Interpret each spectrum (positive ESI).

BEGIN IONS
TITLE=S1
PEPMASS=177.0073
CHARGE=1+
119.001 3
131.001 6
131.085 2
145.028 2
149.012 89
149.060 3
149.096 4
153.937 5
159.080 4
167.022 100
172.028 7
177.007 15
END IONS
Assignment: Reads as metal adduct ion. RT 40 s.

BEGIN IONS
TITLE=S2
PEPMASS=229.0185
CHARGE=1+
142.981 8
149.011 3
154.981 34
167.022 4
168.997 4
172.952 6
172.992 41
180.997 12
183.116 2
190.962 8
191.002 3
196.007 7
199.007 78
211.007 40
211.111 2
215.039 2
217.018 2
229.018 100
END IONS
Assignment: Tentative formulas, best first: C11H11Cl2O+, score 0.42. Precursor loses H2O to 211.007, CH2O to 199.007. RT 44 s.

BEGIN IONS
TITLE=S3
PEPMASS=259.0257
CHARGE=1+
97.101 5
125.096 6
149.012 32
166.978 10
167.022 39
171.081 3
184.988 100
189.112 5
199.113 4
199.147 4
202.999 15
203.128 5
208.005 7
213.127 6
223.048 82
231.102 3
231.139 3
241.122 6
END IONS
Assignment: Reads as metal adduct ion. RT 76 s.

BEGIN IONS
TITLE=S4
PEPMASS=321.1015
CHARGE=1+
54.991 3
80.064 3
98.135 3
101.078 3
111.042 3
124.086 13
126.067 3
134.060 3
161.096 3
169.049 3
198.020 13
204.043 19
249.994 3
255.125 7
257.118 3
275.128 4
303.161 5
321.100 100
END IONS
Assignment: Tentatively N4-Acetylsulfamethazine, CC(=O)Nc1ccc(S(=O)(=O)Nc2nc(C)cc(C)n2)cc1 (C14H16N4O3S, [M+H]+). Likely class: Benzene and substituted derivatives. RT 224 s.
Peaks: 321.100 = precursor | 204.043 = C6H10N3O3S+ loss of C8H7N | 198.020 = C8H8NO3S+ loss of C6H9N3 | 169.049 = C9H5N4+ loss of C5H12O3S | 161.096 = C11H13O+ loss of C3H4N4O2S | 134.060 = C8H8NO+ loss of C6H9N3O2S | 124.086 = C6H10N3+ loss of C8H7NO3S | 111.042 = C4H5N3O+•
Structure candidates for C14H16N4O3S [M+H]+, most likely first: N4-Acetylsulfamethazine, CC(=O)Nc1ccc(S(=O)(=O)Nc2nc(C)cc(C)n2)cc1 (0.51) | CC(=O)Nc1ccc(S(=O)(=O)Nc2cc(C)nc(C)n2)cc1 (0.12) | other (0.37)

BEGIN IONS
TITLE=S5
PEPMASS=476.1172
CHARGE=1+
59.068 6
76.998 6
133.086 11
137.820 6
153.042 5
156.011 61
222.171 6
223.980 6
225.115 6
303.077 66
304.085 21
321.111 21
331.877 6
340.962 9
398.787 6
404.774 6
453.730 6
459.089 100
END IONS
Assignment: Ion C19H22N7O4S2+, likely [M+H]+ of C19H21N7O4S2; structure open. Likely class: Benzene and substituted derivatives. RT 236 s.
Peaks: 459.089 = C19H19N6O4S2+ loss of NH3 | 321.111 = C13H17N6O2S+ loss of C6H5NO2S | 156.011 = C6H6NO2S+
Structure candidates for C19H21N7O4S2 [M+H]+, most likely first: Cc1cc(C)nc(NS(=O)(=O)c2ccc(NC(N)=NS(=O)(=O)c3ccc(N)cc3)cc2)n1 (in silico) (0.20) | other (0.80)

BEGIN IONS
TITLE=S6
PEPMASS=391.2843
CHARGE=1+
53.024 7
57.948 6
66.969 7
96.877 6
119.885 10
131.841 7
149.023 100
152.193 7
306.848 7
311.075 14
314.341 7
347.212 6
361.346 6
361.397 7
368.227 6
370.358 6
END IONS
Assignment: Ion C24H39O4+, likely [M+H]+ of C24H38O4; structure open. Likely class: Benzene and substituted derivatives. RT 325 s.
Peaks: 149.023 = C8H5O3+
Structure candidates for C24H38O4 [M+H]+, most likely first: Diisooctyl phthalate, CC(C)CCCCCOC(=O)c1ccccc1C(=O)OCCCCCC(C)C (0.06) | Dioctyl Phthalate, CCCCCCCCOC(=O)c1ccccc1C(=O)OCCCCCCCC (0.05) | Di-n-2-propylpentylphthalate, CCCC(CCC)COC(=O)c1ccccc1C(=O)OCC(CCC)CCC (0.05) | other (0.84)

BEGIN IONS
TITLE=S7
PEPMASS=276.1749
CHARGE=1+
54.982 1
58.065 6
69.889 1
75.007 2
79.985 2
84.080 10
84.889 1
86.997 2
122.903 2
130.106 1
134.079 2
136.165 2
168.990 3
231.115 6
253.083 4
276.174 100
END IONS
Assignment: Tentatively cyclobenzaprine, CN(C)CCC=C1c2ccccc2C=Cc2ccccc21 or a related isomer (C20H21N, [M+H]+). RT 340 s.

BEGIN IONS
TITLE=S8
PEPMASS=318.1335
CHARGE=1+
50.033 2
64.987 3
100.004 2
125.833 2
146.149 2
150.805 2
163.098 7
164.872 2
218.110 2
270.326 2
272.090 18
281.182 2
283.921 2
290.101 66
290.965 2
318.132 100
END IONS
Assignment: Ion C17H20NO5+, likely [M+H]+ of C17H19NO5; structure open. RT 353 s.
Peaks: 318.132 = precursor | 290.101 = C15H16NO5+ loss of C2H4 | 272.090 = C15H14NO4+ loss of C2H6O | 163.098 = C10H13NO+• | 64.987 = HO4+

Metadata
MS platform: LTQ Orbitrap Elite
Run type: pooled QC
Study: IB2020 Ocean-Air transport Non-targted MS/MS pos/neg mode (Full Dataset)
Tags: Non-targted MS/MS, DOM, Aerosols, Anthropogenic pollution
